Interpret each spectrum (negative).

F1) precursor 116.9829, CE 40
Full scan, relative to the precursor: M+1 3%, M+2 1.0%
52.6183(49), 60.9925(795) "CHO3- (loss of C2O2)", 92.0840(75), 116.9831(999) "precursor"
Annotation: Likely formula C3H2O5 ([M-H]-, ion C3HO5-). Likely class: Carboxylic acids and derivatives. Confidence 0.99. Retention 3.0 min.
Structure candidates for C3H2O5 [M-H]-, most likely first: carboxy 2-oxoacetate, O=CC(=O)OC(=O)O (15%) | O=C1OC(=O)C(O)O1 (in silico) (14%) | 3,3-dihydroxyoxetane-2,4-dione, O=C1OC(=O)C1(O)O (4%) | something else (67%)

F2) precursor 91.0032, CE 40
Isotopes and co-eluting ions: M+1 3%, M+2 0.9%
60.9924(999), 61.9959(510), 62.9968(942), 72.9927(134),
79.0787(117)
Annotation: Losses from the precursor: H2O to 72.9927, CH2O to 60.9924. Retention 3.1 min.

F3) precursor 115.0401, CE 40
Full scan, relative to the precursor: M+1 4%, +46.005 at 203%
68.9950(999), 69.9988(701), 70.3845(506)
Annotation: Likely formula C5H8O3 ([M-H]-, ion C5H7O3-). Much of the strong signal is not assigned to this ion. Retention 3.1 min.

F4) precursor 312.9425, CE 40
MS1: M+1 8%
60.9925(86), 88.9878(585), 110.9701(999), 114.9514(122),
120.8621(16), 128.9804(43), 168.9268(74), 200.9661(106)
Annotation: Likely inorganic or metal-containing ion. Confidence 0.80. Retention 3.1 min.

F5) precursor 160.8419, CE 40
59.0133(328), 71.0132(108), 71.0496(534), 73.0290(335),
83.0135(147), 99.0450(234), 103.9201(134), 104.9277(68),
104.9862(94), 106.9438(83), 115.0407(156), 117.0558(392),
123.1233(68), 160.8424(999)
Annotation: No confident match or formula. The spectrum may be mixed. Retention 3.1 min.

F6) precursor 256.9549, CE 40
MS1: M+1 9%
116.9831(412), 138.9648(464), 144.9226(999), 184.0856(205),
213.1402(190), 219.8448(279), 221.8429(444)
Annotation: Likely inorganic or metal-containing ion. Confidence 0.80. Retention 3.1 min.

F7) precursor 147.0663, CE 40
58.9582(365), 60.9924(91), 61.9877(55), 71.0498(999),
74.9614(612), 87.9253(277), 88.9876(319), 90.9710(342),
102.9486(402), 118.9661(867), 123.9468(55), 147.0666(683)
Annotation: The ion is C6H11O4-. Much of the strong signal is not assigned to this ion. The spectrum may be mixed. Retention 3.1 min.

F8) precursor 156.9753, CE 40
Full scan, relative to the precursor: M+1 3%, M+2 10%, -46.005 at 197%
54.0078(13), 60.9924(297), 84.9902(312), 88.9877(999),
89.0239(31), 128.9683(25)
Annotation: Reads as magnesium adduct ion (MgC5H2O3Na-). Confidence 0.51. Retention 3.1 min.

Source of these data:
Organism or sample type: Canis lupus familiaris
Acquired on: Thermo Q Exactive Orbitrap
Preparation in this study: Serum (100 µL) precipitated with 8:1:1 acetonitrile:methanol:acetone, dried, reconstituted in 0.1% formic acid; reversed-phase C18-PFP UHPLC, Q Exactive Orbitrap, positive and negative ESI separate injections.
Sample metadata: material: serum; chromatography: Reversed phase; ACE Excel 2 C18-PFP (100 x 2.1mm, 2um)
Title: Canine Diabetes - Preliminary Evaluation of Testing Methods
